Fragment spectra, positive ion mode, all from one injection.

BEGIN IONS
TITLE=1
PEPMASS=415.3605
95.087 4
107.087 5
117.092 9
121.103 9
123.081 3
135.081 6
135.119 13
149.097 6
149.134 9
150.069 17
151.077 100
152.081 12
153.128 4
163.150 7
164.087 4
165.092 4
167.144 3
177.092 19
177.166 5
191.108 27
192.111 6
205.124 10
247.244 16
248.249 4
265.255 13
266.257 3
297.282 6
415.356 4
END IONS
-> Tentative formulas, best first: C28H47O2+, score 0.61. Assuming C28H47O2+: assigned ions: 297.282 C19H37O2+, 265.255 C18H33O+, 247.244 C18H31+, 205.124 C13H17O2+, 191.108 C12H15O2+, 177.166 C13H21+, 177.092 C11H13O2+, 163.150 C12H19+, 151.077 C9H11O2+, 149.134 C11H17+, 149.097 C10H13O+, 135.119 C10H15+, 135.081 C9H11O+, 121.103 C9H13+, 117.092 C6H13O2+, 107.087 C8H11+. Retention time: 850 s.

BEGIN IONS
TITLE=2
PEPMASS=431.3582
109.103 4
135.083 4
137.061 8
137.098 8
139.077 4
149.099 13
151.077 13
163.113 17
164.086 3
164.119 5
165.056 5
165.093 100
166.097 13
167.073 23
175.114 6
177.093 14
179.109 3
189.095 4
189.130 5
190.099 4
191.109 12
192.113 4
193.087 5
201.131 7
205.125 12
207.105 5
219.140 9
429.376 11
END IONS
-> Tentative formulas, best first: C25H51O3S+, score 0.12. Retention time: 867 s.

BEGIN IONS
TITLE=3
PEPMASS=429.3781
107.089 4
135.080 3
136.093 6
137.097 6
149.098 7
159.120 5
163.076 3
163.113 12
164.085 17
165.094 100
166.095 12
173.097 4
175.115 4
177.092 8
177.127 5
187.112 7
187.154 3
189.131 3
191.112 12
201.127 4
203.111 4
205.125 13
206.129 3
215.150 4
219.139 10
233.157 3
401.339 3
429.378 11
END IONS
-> Ion C29H49O2+, likely [M+H]+ of C29H48O2; structure open. Much of the strong signal is not assigned to this ion. Retention time: 896 s.

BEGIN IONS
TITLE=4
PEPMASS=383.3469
174.115 3
186.118 12
187.125 94 C12H15N2+
188.127 12
199.126 5 C13H15N2+
200.133 4
213.139 5 C14H17N2+
368.322 11
369.328 4
383.346 100 C26H43N2+ precursor
END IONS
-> Tentative composition C26H43N2+. Estimated probability 0.82. Retention time: 908 s.

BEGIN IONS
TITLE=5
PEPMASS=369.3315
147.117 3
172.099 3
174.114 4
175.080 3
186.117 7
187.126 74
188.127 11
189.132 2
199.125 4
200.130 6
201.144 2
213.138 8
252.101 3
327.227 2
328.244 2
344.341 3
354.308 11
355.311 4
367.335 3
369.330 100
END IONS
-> Tentative composition C25H41N2+. A better scan would help confirm this. Retention time: 874 s.

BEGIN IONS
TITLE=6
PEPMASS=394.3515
134.098 16 C9H12N+
135.101 2
322.256 2 C23H32N+ (C5H12 lost)
323.262 4
324.270 1 C23H34N+ (C5H10 lost)
394.351 100 C28H44N+ precursor
END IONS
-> Tentatively DODPA, CC(C)(C)CC(C)(C)c1ccc(Nc2ccc(C(C)(C)CC(C)(C)C)cc2)cc1 (C28H43N, [M+H]+). Likely class: Benzene and substituted derivatives. A better scan would help confirm this. Estimated probability 0.65. Retention time: 848 s.
Structure candidates for C28H43N [M+H]+, most likely first: DODPA, CC(C)(C)CC(C)(C)c1ccc(Nc2ccc(C(C)(C)CC(C)(C)C)cc2)cc1: 0.65; CCCCCC(C)(C)c1ccc(Nc2ccc(C(C)(C)CCCCC)cc2)cc1: 0.11; CCC(C)(C)C(C)(C)c1ccc(Nc2ccc(C(C)(C)C(C)(C)CC)cc2)cc1: 0.04; something else: 0.20

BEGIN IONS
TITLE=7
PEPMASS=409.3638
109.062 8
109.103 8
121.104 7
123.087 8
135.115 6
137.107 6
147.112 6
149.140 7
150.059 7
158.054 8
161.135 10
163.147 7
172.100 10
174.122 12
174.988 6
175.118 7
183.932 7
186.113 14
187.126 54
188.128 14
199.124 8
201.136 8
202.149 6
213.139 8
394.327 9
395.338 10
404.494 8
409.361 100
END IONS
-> Fragments with one fitting formula: 149.140 C5H17N4O+, 109.103 C8H13+. Retention time: 909 s.

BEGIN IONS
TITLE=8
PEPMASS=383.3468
174.116 3
186.119 6
187.125 70 C12H15N2+
188.128 10
189.129 2
199.129 6
200.130 5
213.142 4 C14H17N2+
368.323 9
369.325 5 C25H41N2+ (CH2 lost)
383.347 100 C26H43N2+ precursor
END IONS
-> Tentative composition C26H43N2+. Estimated probability 0.82. Retention time: 907 s.

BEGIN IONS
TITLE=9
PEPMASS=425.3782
95.089 47
107.087 13 C8H11+
109.102 29 C8H13+
119.089 27
121.102 21 C9H13+
123.119 17 C9H15+
135.119 35 C10H15+
137.135 13 C10H17+
139.117 13
149.134 24 C11H17+
151.079 13
161.133 15 C12H17+
163.111 14 C11H15O+
163.150 17 C12H19+
164.084 21
165.093 100
166.099 13
173.133 14 C13H17+
191.178 20 C14H23+
202.100 13
203.110 16
205.121 35
205.195 13 C15H25+
219.177 18 C15H23O+
229.195 13 C17H25+
231.213 23 C17H27+
245.226 21 C18H29+
423.345 16
END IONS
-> The ion is C30H49O+. Likely class: Prenol lipids. Estimated probability 0.97. Retention time: 844 s.
Structure candidates for C30H48O [M+H]+, most likely first: Lupenone, C=C(C)C1CCC2(C)CCC3(C)C(CCC4C5(C)CCC(=O)C(C)(C)C5CCC43C)C12: 0.16; something else: 0.84

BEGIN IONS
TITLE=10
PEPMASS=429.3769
135.081 4 C9H11O+
137.097 7 C9H13O+
139.078 5 C8H11O2+
145.104 4
149.098 14 C10H13O+
151.078 4
159.117 6 C12H15+
163.114 17 C11H15O+
165.092 100 C10H13O2+
166.096 15
175.114 6 C12H15O+
177.093 21 C11H13O2+
177.127 5 C12H17O+
179.107 4
187.115 4
189.129 5 C13H17O+
191.108 18 C12H15O2+
192.112 4
201.131 4
203.108 6 C13H15O2+
205.123 19 C13H17O2+
206.127 3
219.139 10 C14H19O2+
233.155 4 C15H21O2+
247.171 3
275.201 5 C18H27O2+
289.216 4 C19H29O2+
429.374 15 C29H49O2+ precursor
END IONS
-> The ion is C29H49O2+. A better scan would help confirm this. Estimated probability 0.95. Retention time: 856 s.

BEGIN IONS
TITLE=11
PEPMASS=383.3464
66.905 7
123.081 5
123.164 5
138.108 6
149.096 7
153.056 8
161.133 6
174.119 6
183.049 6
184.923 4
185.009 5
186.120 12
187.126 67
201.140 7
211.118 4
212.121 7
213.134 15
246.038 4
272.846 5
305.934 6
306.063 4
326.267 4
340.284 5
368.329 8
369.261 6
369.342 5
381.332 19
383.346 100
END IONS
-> Tentative composition C26H43N2+. A better scan would help confirm this. Much of the strong signal is not assigned to this ion. Retention time: 899 s.

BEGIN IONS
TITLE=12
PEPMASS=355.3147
174.118 10
186.118 9
187.125 96 C12H15N2+
188.129 14
199.125 8 C13H15N2+
200.131 7
213.140 6 C14H17N2+
340.291 16
341.292 5
355.315 100 C24H39N2+ precursor
END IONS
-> Tentative composition C24H39N2+. Estimated probability 0.82. Retention time: 859 s.

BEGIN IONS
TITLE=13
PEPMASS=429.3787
111.044 4
121.069 5
121.103 4
136.091 5
137.060 4
137.099 7
149.100 9
152.086 4
163.114 12 C11H15O+
164.085 25
165.093 100 C10H13O2+
166.098 11
175.115 9
177.093 13 C11H13O2+
177.125 6
187.119 4
191.109 14 C12H15O2+
201.134 7
203.111 6
203.144 4
205.126 31
206.125 5
219.141 9 C14H19O2+
233.156 5 C15H21O2+
261.189 5 C17H25O2+
275.206 4
289.212 4
429.380 14
END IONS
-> Ion C29H49O2+, likely [M+H]+ of C29H48O2; structure open. Likely class: Prenol lipids. Estimated probability 0.72. Retention time: 894 s.
Structure candidates for C29H48O2 [M+H]+, most likely first: C=C(C)CCCC(C)CCCC(C)CCCC1(C)CCc2c(C)c(O)c(C)c(C)c2O1: 0.30; C=C(C)C(CCC(C)CCCC(C)C)CCC1(C)CCc2c(C)c(O)c(C)c(C)c2O1: 0.03; something else: 0.67

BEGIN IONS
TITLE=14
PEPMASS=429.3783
95.086 3
109.103 5 C8H13+
121.104 3
135.081 3
135.119 5
137.098 5 C9H13O+
149.099 10
151.079 8
163.113 14 C11H15O+
165.093 100 C10H13O2+
166.096 10
167.073 11
173.136 3
175.114 6 C12H15O+
177.094 19 C11H13O2+
187.113 4
189.131 3
191.109 17 C12H15O2+
201.130 8 C14H17O+
205.125 13 C13H17O2+
206.129 3
207.102 3
219.141 7 C14H19O2+
233.155 5 C15H21O2+
247.172 4
247.243 4 C18H31+
265.255 4
429.379 15 C29H49O2+ precursor
END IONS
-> Tentative composition C29H49O2+. A better scan would help confirm this. Estimated probability 0.80. Retention time: 863 s.

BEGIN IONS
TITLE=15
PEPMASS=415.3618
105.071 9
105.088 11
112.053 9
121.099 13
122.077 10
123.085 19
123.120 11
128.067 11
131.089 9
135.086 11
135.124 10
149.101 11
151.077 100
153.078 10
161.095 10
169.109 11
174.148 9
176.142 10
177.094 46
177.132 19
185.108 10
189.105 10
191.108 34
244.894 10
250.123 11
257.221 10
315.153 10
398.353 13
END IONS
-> Tentative composition C28H47O2+. A better scan would help confirm this. Much of the strong signal is not assigned to this ion. Retention time: 845 s.

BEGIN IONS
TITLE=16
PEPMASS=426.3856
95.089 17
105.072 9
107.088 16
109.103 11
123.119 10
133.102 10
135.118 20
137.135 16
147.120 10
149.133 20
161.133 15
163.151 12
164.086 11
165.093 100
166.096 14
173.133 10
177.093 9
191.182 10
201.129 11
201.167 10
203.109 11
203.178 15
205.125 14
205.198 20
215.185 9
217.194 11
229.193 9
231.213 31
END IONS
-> Tentative composition C30H49O+. The selected precursor is its M+1 isotope peak. Retention time: 840 s.

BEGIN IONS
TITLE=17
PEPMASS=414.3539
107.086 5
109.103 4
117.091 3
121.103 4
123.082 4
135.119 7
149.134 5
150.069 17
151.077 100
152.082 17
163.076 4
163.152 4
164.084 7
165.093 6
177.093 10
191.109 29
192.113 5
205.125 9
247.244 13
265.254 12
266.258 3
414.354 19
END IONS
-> Fragments with one fitting formula: 149.134 C11H17+, 135.119 C10H15+. Retention time: 852 s.

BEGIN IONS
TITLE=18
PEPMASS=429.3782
121.104 6
135.081 8 C9H11O+
137.098 9 C9H13O+
145.102 5 C11H13+
149.099 19 C10H13O+
151.079 6
163.115 23
165.093 100 C10H13O2+
166.097 11
173.137 5
175.113 6 C12H15O+
177.094 22
177.127 5 C12H17O+
177.166 6 C13H21+
179.109 6 C11H15O2+
186.107 5
187.113 6 C13H15O+
190.101 5
191.109 22 C12H15O2+
201.130 8 C14H17O+
205.126 24
206.128 5
219.140 14 C14H19O2+
233.156 5 C15H21O2+
247.249 8
265.255 7 C18H33O+
275.201 6 C18H27O2+
429.377 18 C29H49O2+ precursor
END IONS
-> The ion is C29H49O2+. A better scan would help confirm this. Estimated probability 0.92. Retention time: 862 s.

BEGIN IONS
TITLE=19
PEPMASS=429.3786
135.084 4
136.090 3
137.098 4 C9H13O+
149.098 12 C10H13O+
163.114 11 C11H15O+
164.086 20
165.093 100 C10H13O2+
166.097 13
175.114 6 C12H15O+
177.094 13
177.129 3
187.112 3
191.110 13
201.128 3
205.124 15 C13H17O2+
215.146 4
219.142 5
233.156 3
429.378 7 C29H49O2+ precursor
END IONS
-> Ion C29H49O2+, likely [M+H]+ of C29H48O2; structure open. Likely class: Prenol lipids. Estimated probability 0.74. Retention time: 899 s.
Structure candidates for C29H48O2 [M+H]+, most likely first: C=C(C)CCCC(C)CCCC(C)CCCC1(C)CCc2c(C)c(O)c(C)c(C)c2O1: 0.30; C=C(C)C(CCC(C)CCCC(C)C)CCC1(C)CCc2c(C)c(O)c(C)c(C)c2O1: 0.03; something else: 0.67

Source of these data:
Sample origin: Homo sapiens
Acquired on: maXis
Study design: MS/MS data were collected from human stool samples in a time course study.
Method: maXis instrument, MS/MS
Material: stool
Title: Human Stool Study from Human Stool
